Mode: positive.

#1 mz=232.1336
strong (>30%): 73.0109 232.1333 [C14H18NO2+ (precursor)]
medium (5-30%): 72.0810 [C4H10N+] 74.0604 [C3H8NO+] 81.0337 [C5H5O+] 84.0809 [C5H10N+] 86.0965 [C5H12N+] 88.0215 95.0493 [C6H7O+] 101.0598 [C5H9O2+] 136.0760 [C8H10NO+ loss of C6H8O] 151.0754 [C9H11O2+ loss of C5H7N] 151.0993 [C9H13NO+•] 197.0813
Result: Tentative composition C14H18NO2+. Retention 1.4 min.
